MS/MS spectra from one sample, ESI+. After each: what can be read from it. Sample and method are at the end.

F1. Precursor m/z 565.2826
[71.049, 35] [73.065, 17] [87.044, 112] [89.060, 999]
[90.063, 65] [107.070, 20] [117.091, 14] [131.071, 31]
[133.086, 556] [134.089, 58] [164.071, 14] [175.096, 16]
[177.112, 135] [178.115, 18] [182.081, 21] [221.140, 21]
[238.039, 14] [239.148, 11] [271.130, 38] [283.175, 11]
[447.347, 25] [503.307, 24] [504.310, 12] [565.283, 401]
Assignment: Ion C24H46NaO13+, likely [M+Na]+ of C24H46O13; structure open. This ion alone may not settle the call. (p = 0.81). RT 2.8 min.
Annotated peaks: 87.044 = C4H7O2+; 89.060 = C4H9O2+; 177.112 = C8H17O4+; 565.283 = C24H46NaO13+ precursor

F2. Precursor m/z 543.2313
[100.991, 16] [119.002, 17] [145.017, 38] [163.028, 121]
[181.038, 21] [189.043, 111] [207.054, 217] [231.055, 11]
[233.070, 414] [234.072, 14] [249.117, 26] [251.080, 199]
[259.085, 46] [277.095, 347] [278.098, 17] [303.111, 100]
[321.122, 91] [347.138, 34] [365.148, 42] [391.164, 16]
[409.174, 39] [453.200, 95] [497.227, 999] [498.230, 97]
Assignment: Tentative composition C26H36N2NaO9+. This ion alone may not settle the call. (p = 0.68). RT 2.7 min.
Annotated peaks: 189.043 = C11H6N2Na+; 207.054 = C11H8N2NaO+; 233.070 = C13H10N2NaO+; 251.080 = C13H12N2NaO2+; 259.085 = C15H12N2NaO+; 277.095 = C15H14N2NaO2+; 303.111 = C17H16N2NaO2+; 321.122 = C17H18N2NaO3+; 365.148 = C19H22N2NaO4+; 497.227 = C25H34N2NaO7+ (loss of CH2O2)

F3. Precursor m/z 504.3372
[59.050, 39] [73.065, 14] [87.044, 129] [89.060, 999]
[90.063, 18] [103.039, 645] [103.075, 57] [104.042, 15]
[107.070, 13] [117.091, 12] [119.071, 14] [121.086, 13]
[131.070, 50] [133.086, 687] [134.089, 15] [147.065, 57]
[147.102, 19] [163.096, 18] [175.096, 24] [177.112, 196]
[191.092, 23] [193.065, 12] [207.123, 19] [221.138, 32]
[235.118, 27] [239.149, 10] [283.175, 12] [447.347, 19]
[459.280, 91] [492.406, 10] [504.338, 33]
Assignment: Ion C22H50NO11+, likely [M+NH4]+ of C22H46O11; structure open. Class: Organooxygen compounds. (p = 0.76). RT 2.7 min.
Annotated peaks: 87.044 = C4H7O2+; 89.060 = C4H9O2+; 103.039 = C4H7O3+; 103.075 = C5H11O2+; 131.070 = C6H11O3+; 147.065 = C6H11O4+; 177.112 = C8H17O4+; 459.280 = C20H43O11+ (loss of C2H7N); 504.338 = C22H50NO11+ precursor
Possible structures for C22H46O11 [M+NH4]+ (probability): CCOCCOCCOCCOCCOCCOCCOCCOCCOCCOCCO 0.30; something else 0.70

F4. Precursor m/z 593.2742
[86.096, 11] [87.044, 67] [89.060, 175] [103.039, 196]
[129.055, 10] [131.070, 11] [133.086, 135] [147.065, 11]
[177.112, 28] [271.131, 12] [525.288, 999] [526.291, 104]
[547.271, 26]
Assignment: By mass alone: 103.039 C4H7O3+, 89.060 C4H9O2+, 87.044 C4H7O2+. Possible markers: 89.060 (polyethylene glycol unit). No confident formula. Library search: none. RT 2.9 min.

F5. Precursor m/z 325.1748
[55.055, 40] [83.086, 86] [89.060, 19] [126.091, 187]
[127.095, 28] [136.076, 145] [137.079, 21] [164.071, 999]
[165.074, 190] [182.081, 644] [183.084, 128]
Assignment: Tentative composition C16H25N2O5+. This scan alone may not settle the call. (p = 0.68). RT 2.8 min.
Annotated peaks: 55.055 = C4H7+; 83.086 = C6H11+; 126.091 = C7H12NO+; 136.076 = C8H10NO+; 164.071 = C9H10NO2+; 182.081 = C9H12NO3+

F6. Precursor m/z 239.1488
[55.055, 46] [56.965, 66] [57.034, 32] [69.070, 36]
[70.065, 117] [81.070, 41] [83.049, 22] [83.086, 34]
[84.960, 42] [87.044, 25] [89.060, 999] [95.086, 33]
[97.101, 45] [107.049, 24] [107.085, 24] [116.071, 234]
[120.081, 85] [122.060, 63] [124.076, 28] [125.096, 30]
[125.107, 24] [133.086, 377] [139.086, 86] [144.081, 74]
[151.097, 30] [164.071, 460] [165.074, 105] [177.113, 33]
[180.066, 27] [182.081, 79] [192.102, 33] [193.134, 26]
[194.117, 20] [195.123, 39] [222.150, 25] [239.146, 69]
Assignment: By mass alone: 122.060 C7H8NO+, 120.081 C8H10N+, 116.071 C5H10NO2+, 89.060 C4H9O2+, 70.065 C4H8N+. Possible markers: 89.060 (polyethylene glycol unit). No confident formula. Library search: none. RT 2.8 min.

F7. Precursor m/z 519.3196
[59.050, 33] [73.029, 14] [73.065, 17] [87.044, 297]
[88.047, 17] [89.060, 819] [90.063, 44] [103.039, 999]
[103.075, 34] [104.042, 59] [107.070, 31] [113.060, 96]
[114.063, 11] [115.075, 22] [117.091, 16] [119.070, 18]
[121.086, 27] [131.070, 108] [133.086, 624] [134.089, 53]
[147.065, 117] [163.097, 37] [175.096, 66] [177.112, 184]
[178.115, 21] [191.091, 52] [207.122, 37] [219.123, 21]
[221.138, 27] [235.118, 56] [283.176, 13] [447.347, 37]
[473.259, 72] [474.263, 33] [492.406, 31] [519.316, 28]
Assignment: Tentative composition C22H48NO12+. What was isolated is the M+1 isotope of that ion. (p = 0.62). RT 2.8 min.

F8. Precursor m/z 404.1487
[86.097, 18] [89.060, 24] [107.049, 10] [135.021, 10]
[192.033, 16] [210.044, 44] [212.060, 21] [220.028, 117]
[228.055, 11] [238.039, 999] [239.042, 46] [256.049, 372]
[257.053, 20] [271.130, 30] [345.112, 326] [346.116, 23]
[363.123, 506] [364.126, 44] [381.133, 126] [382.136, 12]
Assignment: Ranked ion formulas (unconfirmed): C16H26N3O7S+ 0.23. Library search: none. RT 2.8 min.

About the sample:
Sample origin: Homo sapiens
Mass spectrometer: Q Exactive
Study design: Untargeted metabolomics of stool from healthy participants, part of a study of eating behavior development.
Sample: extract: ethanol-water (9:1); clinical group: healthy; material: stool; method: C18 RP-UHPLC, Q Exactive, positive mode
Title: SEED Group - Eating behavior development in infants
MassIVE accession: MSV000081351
